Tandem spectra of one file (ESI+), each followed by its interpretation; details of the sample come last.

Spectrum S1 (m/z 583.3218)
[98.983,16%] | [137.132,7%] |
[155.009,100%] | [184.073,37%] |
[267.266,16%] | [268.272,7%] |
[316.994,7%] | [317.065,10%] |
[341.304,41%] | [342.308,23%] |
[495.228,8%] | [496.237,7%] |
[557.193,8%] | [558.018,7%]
By mass alone: 137.132 C10H17+. Elutes at 9.1 min.

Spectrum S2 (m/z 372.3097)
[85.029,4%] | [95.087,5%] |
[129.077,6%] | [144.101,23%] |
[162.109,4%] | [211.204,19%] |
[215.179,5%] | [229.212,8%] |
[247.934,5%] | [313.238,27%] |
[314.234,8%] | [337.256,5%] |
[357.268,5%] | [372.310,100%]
Composition C21H42NO4+; not identified further. Elutes at 8.4 min.

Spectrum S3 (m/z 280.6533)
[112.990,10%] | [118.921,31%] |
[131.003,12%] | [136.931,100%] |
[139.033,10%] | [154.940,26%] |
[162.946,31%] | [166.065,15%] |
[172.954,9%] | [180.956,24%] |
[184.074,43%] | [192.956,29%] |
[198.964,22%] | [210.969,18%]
Likely inorganic or metal-containing ion. Elutes at 9.0 min.

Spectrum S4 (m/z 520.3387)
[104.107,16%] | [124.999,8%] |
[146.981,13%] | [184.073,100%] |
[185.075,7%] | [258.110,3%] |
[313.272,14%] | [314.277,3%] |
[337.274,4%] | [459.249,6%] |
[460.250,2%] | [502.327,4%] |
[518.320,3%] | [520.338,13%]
Tentatively the lipid LPC 18:2 (C26H50NO7P, [M+H]+). Elutes at 8.5 min.
Assigned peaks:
104.107 = C5H14NO+
124.999 = C2H6O4P+
313.272 = C19H37O3+
337.274 = C21H37O3+ loss of C5H14NO4P
520.338 = C26H51NO7P+ (precursor)

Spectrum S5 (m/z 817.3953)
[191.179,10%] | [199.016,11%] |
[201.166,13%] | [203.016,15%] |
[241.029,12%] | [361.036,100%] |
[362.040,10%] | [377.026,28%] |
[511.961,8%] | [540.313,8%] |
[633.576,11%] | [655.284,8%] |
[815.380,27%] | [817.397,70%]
Tentative composition C41H62NaO15+. Elutes at 8.1 min.
Possible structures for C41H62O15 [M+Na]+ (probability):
Betavulgaroside IV, CC1(C)CCC2(C(=O)O)CCC3(C)C(=CCC4C5(C)CCC(OC6OC(C(=O)O)C(O)C(OC(OCC(=O)O)C(O)C(=O)O)C6O)C(C)(C)C5CCC43C)C2C1: 21%
C=C1CCC2(C(=O)OC3OC(CO)C(O)C(O)C3O)CCC3(C)C(=CCC4C5(C)CCC(OC6OC(C(=O)O)C(O)C(O)C6O)C(C)(CO)C5CCC43C)C2C1: 3%
other: 76%
Assigned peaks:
191.179 = C14H23+
203.016 = C5H8NaO7+
817.397 = C41H62NaO15+ (precursor)

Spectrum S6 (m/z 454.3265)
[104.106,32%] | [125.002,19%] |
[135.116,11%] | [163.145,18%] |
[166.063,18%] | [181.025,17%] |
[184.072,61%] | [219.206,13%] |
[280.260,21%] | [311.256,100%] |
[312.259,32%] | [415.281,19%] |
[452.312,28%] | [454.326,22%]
Tentatively the lipid LPC O-14:0 (C22H48NO6P, [M+H]+). A better scan would help confirm this. Elutes at 8.1 min.
Assigned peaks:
104.106 = C5H14NO+
135.116 = C10H15+
166.063 = C5H13NO3P+
181.025 = C5H10O5P+
311.256 = C19H35O3+ loss of C3H14NO3P
454.326 = C22H49NO6P+ (precursor)

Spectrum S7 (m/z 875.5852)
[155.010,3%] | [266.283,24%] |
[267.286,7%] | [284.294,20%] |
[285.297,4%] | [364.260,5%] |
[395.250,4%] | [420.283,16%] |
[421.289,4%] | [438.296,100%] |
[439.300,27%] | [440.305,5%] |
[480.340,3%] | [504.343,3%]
Tentative composition C42H89N2O12P2+. Elutes at 8.9 min.
Assigned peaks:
266.283 = C18H36N+
284.294 = C18H38NO+

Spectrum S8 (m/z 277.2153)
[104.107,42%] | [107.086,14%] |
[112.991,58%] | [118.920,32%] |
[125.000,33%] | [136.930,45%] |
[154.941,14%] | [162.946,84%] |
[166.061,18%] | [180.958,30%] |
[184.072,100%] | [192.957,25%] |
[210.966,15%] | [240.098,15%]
By mass alone: 107.086 C8H11+. Elutes at 8.4 min.

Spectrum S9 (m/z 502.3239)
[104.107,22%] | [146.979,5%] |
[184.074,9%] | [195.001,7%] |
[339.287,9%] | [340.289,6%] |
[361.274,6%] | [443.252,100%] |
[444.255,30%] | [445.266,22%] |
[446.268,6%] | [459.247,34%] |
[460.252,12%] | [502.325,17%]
C24H50NNaO6P+; most likely C24H50NO6P as [M+Na]+. No structure assigned. Elutes at 8.9 min.
Assigned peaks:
104.107 = C5H14NO+
195.001 = C3H9NaO6P+
361.274 = C23H37O3+ loss of CH13NNaO3P
443.252 = C21H41NaO6P+ loss of C3H9N
445.266 = C21H43NaO6P+ loss of C3H7N
502.325 = C24H50NNaO6P+ (precursor)

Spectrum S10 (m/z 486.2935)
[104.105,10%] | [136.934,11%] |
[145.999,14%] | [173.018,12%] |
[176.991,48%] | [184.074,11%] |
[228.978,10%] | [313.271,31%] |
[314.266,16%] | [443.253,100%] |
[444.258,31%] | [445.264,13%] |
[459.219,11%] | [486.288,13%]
Tentatively the lipid LPE O-18:2 (C23H46NO6P, [M+Na]+). Elutes at 9.1 min.
Assigned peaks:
145.999 = C4H5NO3P+
176.991 = C3H7NaO5P+
313.271 = C19H37O3+ loss of C4H9NNaO3P
314.266 = C18H36NO3+ loss of C5H10NaO3P
443.253 = C21H41NaO6P+ loss of C2H5N
445.264 = C21H43NaO6P+ loss of C2H3N

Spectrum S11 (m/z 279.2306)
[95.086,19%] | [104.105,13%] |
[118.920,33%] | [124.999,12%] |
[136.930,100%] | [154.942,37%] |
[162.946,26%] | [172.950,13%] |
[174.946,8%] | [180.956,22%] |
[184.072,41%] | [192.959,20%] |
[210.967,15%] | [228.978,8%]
By mass alone: 95.086 C7H11+. Elutes at 8.9 min.

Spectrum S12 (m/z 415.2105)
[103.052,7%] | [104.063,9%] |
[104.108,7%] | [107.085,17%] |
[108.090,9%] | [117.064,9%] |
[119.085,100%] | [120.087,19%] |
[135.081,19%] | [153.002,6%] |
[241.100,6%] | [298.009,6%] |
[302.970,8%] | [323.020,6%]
C24H31O6+; most likely C24H30O6 as [M+H]+. No structure assigned. A better scan would help confirm this. Elutes at 7.8 min.
Assigned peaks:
107.085 = C8H11+
119.085 = C9H11+
135.081 = C9H11O+

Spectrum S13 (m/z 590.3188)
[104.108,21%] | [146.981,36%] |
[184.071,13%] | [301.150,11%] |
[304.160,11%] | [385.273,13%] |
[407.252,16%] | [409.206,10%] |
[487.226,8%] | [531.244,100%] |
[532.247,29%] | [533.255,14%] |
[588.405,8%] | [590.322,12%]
Tentatively the lipid LPC 22:6 (C30H50NO7P, [M+Na]+). Elutes at 8.6 min.
Assigned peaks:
146.981 = C2H5NaO4P+
385.273 = C25H37O3+
531.244 = C27H41NaO7P+ loss of C3H9N
590.322 = C30H50NNaO7P+ (precursor)

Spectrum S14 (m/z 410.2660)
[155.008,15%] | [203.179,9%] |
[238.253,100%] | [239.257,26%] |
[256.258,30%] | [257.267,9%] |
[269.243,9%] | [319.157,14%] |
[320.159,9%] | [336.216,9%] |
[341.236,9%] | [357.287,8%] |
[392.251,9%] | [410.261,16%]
C19H41NO6P+; most likely C19H40NO6P as [M+H]+. No structure assigned. A better scan would help confirm this. Elutes at 8.1 min.
Assigned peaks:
203.179 = C15H23+
238.253 = C16H32N+ loss of C3H9O6P
410.261 = C19H41NO6P+ (precursor)

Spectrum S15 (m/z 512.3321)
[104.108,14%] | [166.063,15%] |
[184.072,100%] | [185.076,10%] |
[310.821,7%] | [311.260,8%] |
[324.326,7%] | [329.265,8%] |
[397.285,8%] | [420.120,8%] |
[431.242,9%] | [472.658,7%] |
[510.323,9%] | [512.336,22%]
Tentative composition C24H51NO8P+. Elutes at 8.1 min.
Assigned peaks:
166.063 = C5H13NO3P+
324.326 = C21H42NO+ loss of C3H9O7P
397.285 = C23H42O3P+ loss of CH9NO5
512.336 = C24H51NO8P+ (precursor)

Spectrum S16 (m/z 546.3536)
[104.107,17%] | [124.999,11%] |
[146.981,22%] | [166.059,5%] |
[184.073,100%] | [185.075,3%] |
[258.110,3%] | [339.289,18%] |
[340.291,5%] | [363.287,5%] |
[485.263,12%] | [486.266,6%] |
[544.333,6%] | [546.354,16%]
Tentatively the lipid LPC 20:3 (C28H52NO7P, [M+H]+). Elutes at 8.8 min.
Assigned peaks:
104.107 = C5H14NO+
124.999 = C2H6O4P+
339.289 = C21H39O3+
363.287 = C23H39O3+ loss of C5H14NO4P
546.354 = C28H53NO7P+ (precursor)

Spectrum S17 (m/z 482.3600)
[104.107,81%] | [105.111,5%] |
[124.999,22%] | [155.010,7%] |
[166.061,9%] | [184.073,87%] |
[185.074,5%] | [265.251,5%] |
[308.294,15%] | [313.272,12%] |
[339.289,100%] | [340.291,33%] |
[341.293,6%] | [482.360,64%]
Likely the lipid LPC O-16:0 (C24H52NO6P, [M+H]+). Elutes at 8.8 min.
Assigned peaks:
104.107 = C5H14NO+
124.999 = C2H6O4P+
155.010 = C3H8O5P+
166.061 = C5H13NO3P+
265.251 = C18H33O+
313.272 = C19H37O3+ loss of C5H16NO3P
339.289 = C21H39O3+ loss of C3H14NO3P
482.360 = C24H53NO6P+ (precursor)

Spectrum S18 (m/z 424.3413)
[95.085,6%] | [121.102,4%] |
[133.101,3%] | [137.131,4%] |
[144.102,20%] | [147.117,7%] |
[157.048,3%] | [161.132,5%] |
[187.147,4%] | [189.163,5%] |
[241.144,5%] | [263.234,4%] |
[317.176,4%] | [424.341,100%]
Tentative composition C25H46NO4+. Elutes at 8.9 min.
Assigned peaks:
95.085 = C7H11+
121.102 = C9H13+
133.101 = C10H13+
137.131 = C10H17+
144.102 = C7H14NO2+
147.117 = C11H15+
161.132 = C12H17+
187.147 = C14H19+
189.163 = C14H21+
241.144 = C13H21O4+ loss of C12H25N
263.234 = C18H31O+ loss of C7H15NO3
424.341 = C25H46NO4+ (precursor)

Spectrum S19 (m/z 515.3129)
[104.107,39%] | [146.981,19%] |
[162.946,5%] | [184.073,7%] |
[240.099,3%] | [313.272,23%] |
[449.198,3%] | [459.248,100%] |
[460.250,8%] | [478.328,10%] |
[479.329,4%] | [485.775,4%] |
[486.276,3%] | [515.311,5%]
Neutral losses: C4H8 to 459.248. By mass alone: 104.107 C5H14NO+. Often a marker: 104.107 (choline); isomers are possible. Elutes at 8.7 min.

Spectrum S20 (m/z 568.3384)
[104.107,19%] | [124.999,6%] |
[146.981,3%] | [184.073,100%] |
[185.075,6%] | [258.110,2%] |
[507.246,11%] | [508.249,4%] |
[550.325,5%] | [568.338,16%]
Likely the lipid LPC 22:6 (C30H50NO7P, [M+H]+). Elutes at 8.5 min.
Assigned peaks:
104.107 = C5H14NO+
124.999 = C2H6O4P+
550.325 = C30H49NO6P+ loss of H2O
568.338 = C30H51NO7P+ (precursor)

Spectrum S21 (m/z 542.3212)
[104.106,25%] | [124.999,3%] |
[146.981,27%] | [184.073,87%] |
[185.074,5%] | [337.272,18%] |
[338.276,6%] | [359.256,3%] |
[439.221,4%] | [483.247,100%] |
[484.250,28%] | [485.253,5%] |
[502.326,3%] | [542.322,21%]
C26H50NNaO7P+; most likely C26H50NO7P as [M+Na]+. No structure assigned. Elutes at 8.4 min.
Assigned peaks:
104.106 = C5H14NO+
146.981 = C2H5NaO4P+
483.247 = C23H41NaO7P+ loss of C3H9N
542.322 = C26H50NNaO7P+ (precursor)

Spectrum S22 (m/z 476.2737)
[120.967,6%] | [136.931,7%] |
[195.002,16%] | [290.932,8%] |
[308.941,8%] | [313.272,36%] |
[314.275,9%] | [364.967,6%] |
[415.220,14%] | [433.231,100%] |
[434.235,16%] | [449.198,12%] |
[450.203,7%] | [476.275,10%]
Tentatively the lipid LPE 16:0 (C21H44NO7P, [M+Na]+). Elutes at 8.6 min.
Assigned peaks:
195.002 = C3H9NaO6P+
313.272 = C19H37O3+ loss of C2H7NNaO4P
415.220 = C19H37NaO6P+ loss of C2H7NO
433.231 = C19H39NaO7P+ loss of C2H5N
476.275 = C21H44NNaO7P+ (precursor)

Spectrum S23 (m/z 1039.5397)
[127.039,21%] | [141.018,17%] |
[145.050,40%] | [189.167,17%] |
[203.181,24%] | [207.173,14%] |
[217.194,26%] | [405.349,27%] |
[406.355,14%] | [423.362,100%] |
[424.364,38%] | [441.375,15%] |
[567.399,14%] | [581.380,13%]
Tentative composition C53H83O20+. Elutes at 7.5 min.
Possible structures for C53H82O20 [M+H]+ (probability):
3-Rha(1-2)Ara(1-2)GluA-22-DDMP Soyasaponenol B (NMR), CC1=C(O)C(=O)CC(OC2CC(C)(C)CC3C4=CCC5C6(C)CCC(OC7OC(C(=O)O)C(O)C(O)C7OC7OCC(O)C(O)C7OC7OC(C)C(O)C(O)C7O)C(C)(CO)C6CCC5(C)C4(C)CCC23C)O1: 15%
other: 85%
Assigned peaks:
127.039 = C6H7O3+
141.018 = C6H5O4+
145.050 = C6H9O4+
207.173 = C14H23O+
217.194 = C16H25+
405.349 = C30H45+
406.355 = C30H46+•
423.362 = C30H47O+
581.380 = C36H53O6+

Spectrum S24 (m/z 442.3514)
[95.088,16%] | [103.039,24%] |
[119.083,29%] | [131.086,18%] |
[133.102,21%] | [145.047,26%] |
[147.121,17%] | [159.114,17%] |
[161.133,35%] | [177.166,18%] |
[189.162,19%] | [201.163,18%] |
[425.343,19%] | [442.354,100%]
Tentative composition C25H48NO5+. Elutes at 8.6 min.

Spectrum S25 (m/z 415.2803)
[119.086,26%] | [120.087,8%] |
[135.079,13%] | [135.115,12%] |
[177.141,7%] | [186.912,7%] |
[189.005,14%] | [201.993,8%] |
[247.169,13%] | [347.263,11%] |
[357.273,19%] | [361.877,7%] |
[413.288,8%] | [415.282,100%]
C24H40NaO4+; most likely C24H40O4 as [M+Na]+. No structure assigned. Elutes at 7.9 min.

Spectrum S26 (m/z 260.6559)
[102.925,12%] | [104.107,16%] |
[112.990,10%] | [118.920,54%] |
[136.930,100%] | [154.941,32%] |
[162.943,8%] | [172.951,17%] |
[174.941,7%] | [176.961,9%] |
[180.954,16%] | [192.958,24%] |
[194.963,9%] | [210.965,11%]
Likely inorganic or metal-containing ion. Elutes at 8.8 min.

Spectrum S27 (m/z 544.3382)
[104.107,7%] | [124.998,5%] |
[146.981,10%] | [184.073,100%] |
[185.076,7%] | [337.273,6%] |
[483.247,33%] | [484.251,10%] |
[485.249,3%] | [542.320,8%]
Likely the lipid LPC 20:4 (C28H50NO7P, [M+H]+). Elutes at 8.4 min.
Assigned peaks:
104.107 = C5H14NO+
337.273 = C21H37O3+

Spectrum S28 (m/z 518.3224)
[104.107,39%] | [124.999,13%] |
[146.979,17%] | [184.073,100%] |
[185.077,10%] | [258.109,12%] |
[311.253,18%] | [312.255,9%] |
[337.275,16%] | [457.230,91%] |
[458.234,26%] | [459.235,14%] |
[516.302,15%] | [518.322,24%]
C26H49NO7P+; most likely C26H48NO7P as [M+H]+. No structure assigned. Elutes at 8.1 min.

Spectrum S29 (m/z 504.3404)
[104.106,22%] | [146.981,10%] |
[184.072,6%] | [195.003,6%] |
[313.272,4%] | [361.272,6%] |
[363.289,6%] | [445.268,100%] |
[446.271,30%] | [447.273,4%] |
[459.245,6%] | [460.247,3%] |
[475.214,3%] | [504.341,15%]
Tentative composition C24H52NNaO6P+. Likely class: Glycerophospholipids. Elutes at 8.8 min.
Assigned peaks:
104.106 = C5H14NO+
146.981 = C2H5NaO4P+
313.272 = C19H37O3+ loss of C5H15NNaO3P
363.289 = C23H39O3+ loss of CH13NNaO3P
445.268 = C21H43NaO6P+ loss of C3H9N
504.341 = C24H52NNaO6P+ (precursor)

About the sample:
Instrument: maXis
Preparation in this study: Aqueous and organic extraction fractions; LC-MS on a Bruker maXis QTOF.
Run type: pooled QC
Title: Mouse dataset
